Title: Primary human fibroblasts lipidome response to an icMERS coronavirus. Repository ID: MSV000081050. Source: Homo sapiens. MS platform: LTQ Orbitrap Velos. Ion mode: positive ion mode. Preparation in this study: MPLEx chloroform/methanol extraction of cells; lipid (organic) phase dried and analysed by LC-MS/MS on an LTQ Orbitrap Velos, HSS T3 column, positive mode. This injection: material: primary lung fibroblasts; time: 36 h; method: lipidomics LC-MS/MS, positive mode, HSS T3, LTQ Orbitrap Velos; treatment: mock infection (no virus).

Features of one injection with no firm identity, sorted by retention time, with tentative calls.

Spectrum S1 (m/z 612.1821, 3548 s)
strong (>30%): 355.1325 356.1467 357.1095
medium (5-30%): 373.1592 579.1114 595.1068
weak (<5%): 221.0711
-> Formula candidates: C29H30N3O12+, score 0.14.

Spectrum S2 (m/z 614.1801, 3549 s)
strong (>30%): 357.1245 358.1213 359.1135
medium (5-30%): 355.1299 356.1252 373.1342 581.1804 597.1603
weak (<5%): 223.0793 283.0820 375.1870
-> Formula candidates: C29H32N3O10S+, score 0.11.

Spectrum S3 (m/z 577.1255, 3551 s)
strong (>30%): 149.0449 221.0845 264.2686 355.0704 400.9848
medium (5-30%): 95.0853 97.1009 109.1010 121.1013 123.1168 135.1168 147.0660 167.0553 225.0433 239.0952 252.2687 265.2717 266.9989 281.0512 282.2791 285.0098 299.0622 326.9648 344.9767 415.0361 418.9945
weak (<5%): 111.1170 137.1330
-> Low-mass fragments fit 135.1168 C10H15+, 123.1168 C9H15+, 121.1013 C9H13+, 109.1010 C8H13+, 97.1009 C7H13+, 95.0853 C7H11+.

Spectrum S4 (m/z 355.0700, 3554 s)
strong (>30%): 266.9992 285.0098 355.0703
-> Likely siloxane background ion. (p = 0.95)

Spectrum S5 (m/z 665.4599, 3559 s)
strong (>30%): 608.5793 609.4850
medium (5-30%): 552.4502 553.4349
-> Tentative composition C42H64O4P+. What was isolated is the M+2 isotope of that ion.

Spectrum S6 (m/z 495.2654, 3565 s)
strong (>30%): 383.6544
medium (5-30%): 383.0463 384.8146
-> Ion formula C30H40O4P+; adduct and structure open. This scan alone may not settle the call.

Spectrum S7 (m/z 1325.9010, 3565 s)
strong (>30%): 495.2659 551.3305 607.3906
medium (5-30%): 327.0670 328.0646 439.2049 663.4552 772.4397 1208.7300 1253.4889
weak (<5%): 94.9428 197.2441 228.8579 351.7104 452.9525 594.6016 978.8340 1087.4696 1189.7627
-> Ion formula C84H127O8P2+; adduct and structure open. This ion alone may not settle the call. Some main peaks are unassigned, so the spectrum may be mixed.

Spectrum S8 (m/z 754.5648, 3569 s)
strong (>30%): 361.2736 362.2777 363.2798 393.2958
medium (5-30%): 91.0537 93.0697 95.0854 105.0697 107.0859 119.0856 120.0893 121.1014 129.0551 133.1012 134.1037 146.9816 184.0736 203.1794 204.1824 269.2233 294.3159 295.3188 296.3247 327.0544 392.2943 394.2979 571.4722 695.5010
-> Low-mass fragments fit 133.1012 C10H13+, 129.0551 C6H9O3+, 121.1014 C9H13+, 119.0856 C9H11+, 107.0859 C8H11+, 105.0697 C8H9+, 95.0854 C7H11+, 93.0697 C7H9+, 91.0537 C7H7+.

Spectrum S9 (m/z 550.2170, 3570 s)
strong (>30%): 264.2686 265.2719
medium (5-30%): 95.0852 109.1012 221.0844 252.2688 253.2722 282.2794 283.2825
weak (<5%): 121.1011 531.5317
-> Low-mass fragments fit 109.1012 C8H13+, 95.0852 C7H11+.

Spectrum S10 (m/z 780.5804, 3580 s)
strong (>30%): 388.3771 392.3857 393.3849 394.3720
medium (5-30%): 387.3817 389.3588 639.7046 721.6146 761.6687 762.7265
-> Ion formula C45H81NO7P+; adduct and structure open. What was isolated is the M+2 isotope of that ion.

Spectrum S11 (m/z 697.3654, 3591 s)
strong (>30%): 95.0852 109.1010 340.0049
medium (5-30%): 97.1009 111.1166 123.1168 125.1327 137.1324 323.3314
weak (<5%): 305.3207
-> Low-mass fragments fit 137.1324 C10H17+, 125.1327 C9H17+, 123.1168 C9H15+, 111.1166 C8H15+, 109.1010 C8H13+, 97.1009 C7H13+, 95.0852 C7H11+.

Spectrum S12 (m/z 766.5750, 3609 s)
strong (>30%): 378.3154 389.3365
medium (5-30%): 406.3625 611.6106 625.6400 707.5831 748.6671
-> Likely the lipid PC 36:3 (C44H82NO8P, [M+H-H2O]+).

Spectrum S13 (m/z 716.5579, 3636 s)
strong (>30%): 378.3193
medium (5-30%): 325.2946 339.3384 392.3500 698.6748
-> Ion formula C40H79NO7P+; adduct and structure open. This scan alone may not settle the call.

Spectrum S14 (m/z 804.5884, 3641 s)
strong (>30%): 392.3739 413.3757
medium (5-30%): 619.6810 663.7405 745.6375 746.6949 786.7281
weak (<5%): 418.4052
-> Ion formula C47H83NO7P+; adduct and structure open. This scan alone may not settle the call. Some main peaks are unassigned, so the spectrum may be mixed.

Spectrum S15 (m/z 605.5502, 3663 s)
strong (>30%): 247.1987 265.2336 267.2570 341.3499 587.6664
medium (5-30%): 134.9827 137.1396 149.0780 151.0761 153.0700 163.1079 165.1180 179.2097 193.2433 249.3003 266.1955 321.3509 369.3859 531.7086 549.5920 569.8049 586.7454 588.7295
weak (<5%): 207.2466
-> Ion formula C39H73O4+; adduct and structure open. This scan alone may not settle the call.

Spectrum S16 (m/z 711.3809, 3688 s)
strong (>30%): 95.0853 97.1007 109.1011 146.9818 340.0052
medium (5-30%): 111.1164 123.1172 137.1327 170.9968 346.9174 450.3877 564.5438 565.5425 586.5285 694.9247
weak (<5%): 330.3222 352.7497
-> Low-mass fragments fit 137.1327 C10H17+, 123.1172 C9H15+, 111.1164 C8H15+, 109.1011 C8H13+, 97.1007 C7H13+, 95.0853 C7H11+.

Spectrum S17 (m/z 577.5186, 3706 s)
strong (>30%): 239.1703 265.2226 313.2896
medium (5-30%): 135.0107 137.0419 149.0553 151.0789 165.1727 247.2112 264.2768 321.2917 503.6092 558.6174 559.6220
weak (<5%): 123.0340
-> Tentative composition C37H69O4+.

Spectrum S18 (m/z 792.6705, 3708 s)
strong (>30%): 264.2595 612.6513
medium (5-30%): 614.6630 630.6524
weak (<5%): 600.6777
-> Tentative composition C48H90NO7+. This scan alone may not settle the call.

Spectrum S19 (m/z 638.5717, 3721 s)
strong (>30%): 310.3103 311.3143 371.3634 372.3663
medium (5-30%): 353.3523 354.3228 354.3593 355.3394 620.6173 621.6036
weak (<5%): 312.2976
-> Tentative composition C39H76NO5+.
